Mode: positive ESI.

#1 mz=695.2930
122.060	108	C7H8NO+
136.076	105	C8H10NO+
138.091	94	C8H12NO+
164.071	278	C9H10NO2+
166.087	197	C9H12NO2+
172.040	129	C10H6NO2+
182.082	246	C9H12NO3+
190.050	103	C10H8NO3+
194.082	90	C10H12NO3+
204.066	999	C11H10NO3+
260.111	45
285.124	232	C16H17N2O3+
301.118	129	C16H17N2O4+
303.135	207	C16H19N2O4+
313.119	118	C17H17N2O4+
319.129	93	C16H19N2O5+
325.119	347	C18H17N2O4+
341.114	90	C18H17N2O5+
357.145	132	C19H21N2O5+
373.139	278	C19H21N2O6+
506.192	225	C27H28N3O7+
538.218	203	C28H32N3O8+
C35H43N4O11+; most likely C35H42N4O11 as [M+H]+. No structure assigned. (p = 0.87). Observed at 159 s.

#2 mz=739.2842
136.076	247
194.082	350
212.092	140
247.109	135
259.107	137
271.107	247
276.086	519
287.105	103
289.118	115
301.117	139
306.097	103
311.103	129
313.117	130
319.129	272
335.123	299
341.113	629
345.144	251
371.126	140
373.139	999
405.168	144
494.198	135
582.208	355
Candidate ion formulas, none certain: C39H44N2NaO11+ (score 0.11, explains 100%). By mass alone: 136.076 C8H10NO+. Possible markers: 136.076 (tyrosine immonium). Observed at 157 s.

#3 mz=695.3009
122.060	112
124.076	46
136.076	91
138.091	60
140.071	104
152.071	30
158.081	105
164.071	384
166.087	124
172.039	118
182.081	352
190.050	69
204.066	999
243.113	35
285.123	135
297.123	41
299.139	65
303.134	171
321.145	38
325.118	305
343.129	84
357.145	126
Candidate ion formulas, none certain: C28H47N4O16+ (score 0.25, explains 100%). By mass alone: 158.081 C7H12NO3+, 140.071 C7H10NO2+, 138.091 C8H12NO+, 136.076 C8H10NO+, 122.060 C7H8NO+. Observed at 161 s.

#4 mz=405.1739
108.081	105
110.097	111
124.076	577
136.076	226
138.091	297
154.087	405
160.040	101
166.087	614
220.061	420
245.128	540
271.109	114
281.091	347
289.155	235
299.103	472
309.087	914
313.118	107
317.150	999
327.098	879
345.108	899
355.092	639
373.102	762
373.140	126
By mass alone: 166.087 C9H12NO2+, 138.091 C8H12NO+, 136.076 C8H10NO+, 124.076 C7H10NO+, 110.097 C7H12N+, 108.081 C7H10N+. Possible markers: 136.076 (tyrosine immonium). Observed at 156 s.

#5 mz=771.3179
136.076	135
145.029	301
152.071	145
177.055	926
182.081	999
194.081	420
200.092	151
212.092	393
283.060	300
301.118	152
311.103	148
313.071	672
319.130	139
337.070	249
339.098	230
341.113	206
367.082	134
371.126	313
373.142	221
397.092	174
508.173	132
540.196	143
By mass alone: 152.071 C8H10NO2+, 136.076 C8H10NO+. Observed at 166 s.

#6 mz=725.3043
138.091	63	C8H12NO+
152.071	35
166.087	135	C9H12NO2+
182.081	999	C9H12NO3+
194.081	137	C10H12NO3+
200.092	105	C9H14NO4+
204.066	168	C11H10NO3+
212.092	143	C10H14NO4+
301.118	45	C16H17N2O4+
319.129	43	C16H19N2O5+
323.103	65	C18H15N2O4+
325.118	78	C18H17N2O4+
339.098	70	C18H15N2O5+
357.108	44	C18H17N2O6+
371.124	111	C19H19N2O6+
494.193	50	C26H28N3O7+
508.209	73	C27H30N3O7+
Ion formula probably C36H45N4O12+. Another ion of the same compound would help confirm this. (p = 0.56). Observed at 164 s.

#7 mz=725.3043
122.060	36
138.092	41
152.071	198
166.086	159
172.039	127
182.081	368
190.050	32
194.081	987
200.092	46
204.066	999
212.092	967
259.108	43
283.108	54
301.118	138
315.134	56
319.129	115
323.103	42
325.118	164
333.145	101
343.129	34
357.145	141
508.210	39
Candidate ion formulas, none certain: C36H45N4O12+ (score 0.10, explains 100%). By mass alone: 152.071 C8H10NO2+. Observed at 159 s.

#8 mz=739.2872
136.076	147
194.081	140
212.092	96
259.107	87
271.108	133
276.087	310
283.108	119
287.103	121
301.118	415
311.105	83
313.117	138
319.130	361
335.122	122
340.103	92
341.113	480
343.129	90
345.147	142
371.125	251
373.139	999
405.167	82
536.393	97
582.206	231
By mass alone: 136.076 C8H10NO+. Observed at 158 s.

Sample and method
Species: Cucumis melo
Mass spectrometer: Q Exactive
Treatment: uninoculated control
Material: leaf 5
Title: bacterized plants
Keywords: Bacterized plants
